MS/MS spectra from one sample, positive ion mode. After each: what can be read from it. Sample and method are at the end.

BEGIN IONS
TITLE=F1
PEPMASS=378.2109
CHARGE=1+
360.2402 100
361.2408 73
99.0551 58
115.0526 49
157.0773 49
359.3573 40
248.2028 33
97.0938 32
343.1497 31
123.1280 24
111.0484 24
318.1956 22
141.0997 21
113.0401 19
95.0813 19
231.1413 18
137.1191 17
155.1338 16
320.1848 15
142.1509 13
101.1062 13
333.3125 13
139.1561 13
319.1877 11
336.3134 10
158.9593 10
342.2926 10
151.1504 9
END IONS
Fragments with one fitting formula: 99.0551 C4H7N2O+. Retention 721 s.

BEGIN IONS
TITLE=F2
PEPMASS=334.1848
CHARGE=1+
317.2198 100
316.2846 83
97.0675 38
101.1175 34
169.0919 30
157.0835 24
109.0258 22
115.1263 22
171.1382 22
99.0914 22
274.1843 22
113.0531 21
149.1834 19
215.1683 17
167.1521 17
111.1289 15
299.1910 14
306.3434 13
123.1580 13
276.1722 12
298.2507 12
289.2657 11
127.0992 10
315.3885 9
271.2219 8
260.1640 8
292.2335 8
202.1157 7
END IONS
Fragments with one fitting formula: 171.1382 C10H19O2+, 99.0914 C5H11N2+. Retention 754 s.

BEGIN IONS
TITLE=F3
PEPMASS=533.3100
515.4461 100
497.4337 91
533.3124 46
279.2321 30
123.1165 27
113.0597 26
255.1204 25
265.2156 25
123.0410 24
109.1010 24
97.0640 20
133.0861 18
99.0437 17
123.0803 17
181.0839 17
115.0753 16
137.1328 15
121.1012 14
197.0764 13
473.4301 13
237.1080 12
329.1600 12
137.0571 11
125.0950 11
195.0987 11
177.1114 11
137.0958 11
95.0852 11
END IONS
Fragments with one fitting formula: 137.0958 C9H13O+, 133.0861 C6H13O3+, 123.1165 C9H15+, 123.0803 C8H11O+, 121.1012 C9H13+, 115.0753 C6H11O2+, 113.0597 C6H9O2+, 109.1010 C8H13+, 99.0437 C5H7O2+, 95.0852 C7H11+. Retention 668 s.

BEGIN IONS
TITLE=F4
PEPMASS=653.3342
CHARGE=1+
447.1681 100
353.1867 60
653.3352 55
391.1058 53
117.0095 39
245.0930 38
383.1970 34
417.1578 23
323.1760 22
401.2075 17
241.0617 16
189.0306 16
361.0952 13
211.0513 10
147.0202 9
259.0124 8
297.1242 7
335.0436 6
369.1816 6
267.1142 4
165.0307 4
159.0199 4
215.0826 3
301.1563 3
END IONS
Ion formula probably C34H55O8P2+. Confidence 0.57. Retention 738 s.
Peak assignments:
  653.3352: C34H55O8P2+ (precursor)
  447.1681: C20H33O7P2+
  417.1578: C19H31O6P2+
  391.1058: C16H25O7P2+
  383.1970: C20H32O5P+
  369.1816: C19H30O5P+
  361.0952: C15H23O6P2+
  353.1867: C19H30O4P+
  335.0436: C12H17O7P2+
  323.1760: C18H28O3P+
  297.1242: C15H22O4P+
  259.0124: C6H13O7P2+
  245.0930: C11H18O4P+
  241.0617: C11H14O4P+
  211.0513: C10H12O3P+
  189.0306: C7H10O4P+
  147.0202: C5H8O3P+

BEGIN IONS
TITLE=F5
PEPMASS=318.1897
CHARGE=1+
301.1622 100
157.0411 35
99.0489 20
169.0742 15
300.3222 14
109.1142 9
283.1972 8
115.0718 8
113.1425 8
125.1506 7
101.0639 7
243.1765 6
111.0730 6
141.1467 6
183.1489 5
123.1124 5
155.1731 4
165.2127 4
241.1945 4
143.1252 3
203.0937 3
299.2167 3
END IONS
Ion formula probably C15H28NO6+. This scan alone may not settle the call. Retention 658 s.

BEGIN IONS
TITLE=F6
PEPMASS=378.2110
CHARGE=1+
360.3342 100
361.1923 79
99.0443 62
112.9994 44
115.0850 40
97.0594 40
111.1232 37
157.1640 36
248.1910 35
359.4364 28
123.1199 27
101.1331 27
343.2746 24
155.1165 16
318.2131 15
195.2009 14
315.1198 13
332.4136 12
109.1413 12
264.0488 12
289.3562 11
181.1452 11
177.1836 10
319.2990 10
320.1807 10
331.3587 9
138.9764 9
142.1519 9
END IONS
Ion formula probably C17H32NO8+. This scan alone may not settle the call. Much of the strong signal is not assigned to this ion. Retention 753 s.

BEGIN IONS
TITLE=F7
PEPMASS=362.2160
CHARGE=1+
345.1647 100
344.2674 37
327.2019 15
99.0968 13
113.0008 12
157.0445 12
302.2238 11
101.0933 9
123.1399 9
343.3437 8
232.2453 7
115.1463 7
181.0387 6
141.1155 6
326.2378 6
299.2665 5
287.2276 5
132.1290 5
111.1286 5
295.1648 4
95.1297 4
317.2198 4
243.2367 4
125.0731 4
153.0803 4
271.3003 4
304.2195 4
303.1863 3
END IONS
Composition C17H32NO7+; not identified further. This scan alone may not settle the call. Much of the strong signal is not assigned to this ion. Retention 684 s.

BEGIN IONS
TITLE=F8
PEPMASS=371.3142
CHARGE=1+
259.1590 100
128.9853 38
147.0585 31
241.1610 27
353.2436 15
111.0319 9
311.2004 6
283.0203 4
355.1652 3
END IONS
Composition C22H43O4+; not identified further. This scan alone may not settle the call. Much of the strong signal is not assigned to this ion. Retention 726 s.

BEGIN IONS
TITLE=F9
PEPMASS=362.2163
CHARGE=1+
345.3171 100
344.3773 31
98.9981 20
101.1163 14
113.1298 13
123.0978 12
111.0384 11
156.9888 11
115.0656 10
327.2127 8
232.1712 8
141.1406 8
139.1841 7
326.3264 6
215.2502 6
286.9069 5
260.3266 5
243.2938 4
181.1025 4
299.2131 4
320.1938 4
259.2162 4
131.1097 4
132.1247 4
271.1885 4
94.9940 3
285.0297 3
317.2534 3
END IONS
Composition C17H32NO7+; not identified further. This scan alone may not settle the call. Much of the strong signal is not assigned to this ion. Retention 724 s.

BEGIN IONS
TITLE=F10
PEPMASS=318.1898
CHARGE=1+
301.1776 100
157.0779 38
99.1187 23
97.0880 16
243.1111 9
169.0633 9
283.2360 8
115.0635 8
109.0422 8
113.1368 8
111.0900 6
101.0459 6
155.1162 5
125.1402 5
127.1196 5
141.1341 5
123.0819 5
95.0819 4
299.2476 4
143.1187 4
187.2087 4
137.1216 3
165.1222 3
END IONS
Composition C15H28NO6+; not identified further. This scan alone may not settle the call. Much of the strong signal is not assigned to this ion. Retention 701 s.

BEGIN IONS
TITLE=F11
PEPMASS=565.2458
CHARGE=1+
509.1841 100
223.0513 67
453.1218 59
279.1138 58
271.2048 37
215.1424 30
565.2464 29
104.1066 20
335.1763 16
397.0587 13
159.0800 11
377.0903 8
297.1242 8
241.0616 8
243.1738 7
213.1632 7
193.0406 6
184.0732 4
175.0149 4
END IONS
Ion formula probably C29H43O7P2+. Confidence 0.58. Retention 734 s.
Peak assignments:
  565.2464: C29H43O7P2+ (precursor)
  509.1841: C25H35O7P2+ (loss of C4H8)
  453.1218: C21H27O7P2+
  397.0587: C17H19O7P2+
  377.0903: C15H23O7P2+
  335.1763: C19H28O3P+
  297.1242: C15H22O4P+
  279.1138: C15H20O3P+
  271.2048: C19H27O+
  243.1738: C17H23O+
  241.0616: C11H14O4P+
  223.0513: C11H12O3P+
  215.1424: C15H19O+
  213.1632: C16H21+
  175.0149: C6H8O4P+
  159.0800: C11H11O+

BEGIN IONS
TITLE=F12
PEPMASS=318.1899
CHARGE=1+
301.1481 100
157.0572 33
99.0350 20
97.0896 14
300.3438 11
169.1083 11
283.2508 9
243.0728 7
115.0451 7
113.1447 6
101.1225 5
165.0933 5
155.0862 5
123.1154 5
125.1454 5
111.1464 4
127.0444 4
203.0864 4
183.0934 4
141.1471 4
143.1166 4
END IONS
Composition C15H28NO6+; not identified further. This scan alone may not settle the call. Much of the strong signal is not assigned to this ion. Retention 679 s.

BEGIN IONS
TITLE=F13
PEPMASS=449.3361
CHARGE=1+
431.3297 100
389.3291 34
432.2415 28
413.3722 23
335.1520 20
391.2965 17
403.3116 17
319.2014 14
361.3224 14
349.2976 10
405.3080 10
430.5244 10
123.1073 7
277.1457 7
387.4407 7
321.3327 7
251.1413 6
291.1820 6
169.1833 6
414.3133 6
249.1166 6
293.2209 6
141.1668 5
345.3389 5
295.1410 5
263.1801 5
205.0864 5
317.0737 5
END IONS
Ion formula probably C26H45N2O4+. This scan alone may not settle the call. Retention 690 s.

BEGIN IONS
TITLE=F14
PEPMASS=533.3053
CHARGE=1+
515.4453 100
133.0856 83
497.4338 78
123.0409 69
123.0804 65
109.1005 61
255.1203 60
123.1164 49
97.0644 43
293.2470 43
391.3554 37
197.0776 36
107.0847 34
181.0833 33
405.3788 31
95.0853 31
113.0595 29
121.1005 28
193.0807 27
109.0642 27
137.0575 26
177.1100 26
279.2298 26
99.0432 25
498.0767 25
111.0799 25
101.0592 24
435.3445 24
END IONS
Fragments with one fitting formula: 133.0856 C6H13O3+, 123.1164 C9H15+, 123.0804 C8H11O+, 121.1005 C9H13+, 113.0595 C6H9O2+, 111.0799 C7H11O+, 109.1005 C8H13+, 109.0642 C7H9O+, 107.0847 C8H11+, 101.0592 C5H9O2+, 97.0644 C6H9O+, 95.0853 C7H11+. Retention 717 s.

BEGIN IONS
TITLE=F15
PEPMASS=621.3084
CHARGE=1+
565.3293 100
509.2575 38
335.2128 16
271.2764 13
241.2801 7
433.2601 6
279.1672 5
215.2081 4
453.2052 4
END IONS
Composition C33H51O7P2+; not identified further. This scan alone may not settle the call. Retention 733 s.

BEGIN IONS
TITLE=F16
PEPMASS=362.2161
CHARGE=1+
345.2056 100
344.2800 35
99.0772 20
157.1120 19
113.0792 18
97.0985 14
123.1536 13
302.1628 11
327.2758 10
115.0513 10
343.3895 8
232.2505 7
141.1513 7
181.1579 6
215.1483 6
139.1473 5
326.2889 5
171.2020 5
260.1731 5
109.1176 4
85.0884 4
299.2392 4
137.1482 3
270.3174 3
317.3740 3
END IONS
Composition C17H32NO7+; not identified further. This scan alone may not settle the call. Much of the strong signal is not assigned to this ion. Retention 754 s.

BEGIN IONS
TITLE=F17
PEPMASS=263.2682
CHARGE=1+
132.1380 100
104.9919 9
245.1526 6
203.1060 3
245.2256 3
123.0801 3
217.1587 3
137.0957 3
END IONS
Ion formula probably C14H35N2O2+. Confidence 0.74. Retention 703 s.
Peak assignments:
  132.1380: C7H18NO+

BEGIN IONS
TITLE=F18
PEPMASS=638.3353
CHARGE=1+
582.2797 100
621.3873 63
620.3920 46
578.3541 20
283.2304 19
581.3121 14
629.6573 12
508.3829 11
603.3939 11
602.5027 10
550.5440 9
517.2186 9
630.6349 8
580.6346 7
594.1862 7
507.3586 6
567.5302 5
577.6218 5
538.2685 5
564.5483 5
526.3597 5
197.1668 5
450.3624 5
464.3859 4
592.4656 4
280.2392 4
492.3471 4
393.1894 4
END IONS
Ion formula probably C33H54NO7P2+. This ion alone may not settle the call. Retention 746 s.

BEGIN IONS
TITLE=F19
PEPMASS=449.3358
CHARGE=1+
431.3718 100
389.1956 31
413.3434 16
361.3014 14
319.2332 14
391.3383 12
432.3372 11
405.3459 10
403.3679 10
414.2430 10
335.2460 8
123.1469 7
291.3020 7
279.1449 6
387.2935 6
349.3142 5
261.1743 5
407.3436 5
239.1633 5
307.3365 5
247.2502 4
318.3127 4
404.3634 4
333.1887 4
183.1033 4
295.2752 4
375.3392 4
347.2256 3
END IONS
Ion formula probably C26H45N2O4+. This scan alone may not settle the call. Much of the strong signal is not assigned to this ion. Retention 727 s.

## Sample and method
Source: Homo sapiens
Instrument: LTQ Velos ETD
Preparation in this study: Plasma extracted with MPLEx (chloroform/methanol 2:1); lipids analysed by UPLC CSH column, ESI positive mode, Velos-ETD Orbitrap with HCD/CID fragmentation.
Material: blood plasma
Method: LC-MS/MS lipidomics, positive mode
Study: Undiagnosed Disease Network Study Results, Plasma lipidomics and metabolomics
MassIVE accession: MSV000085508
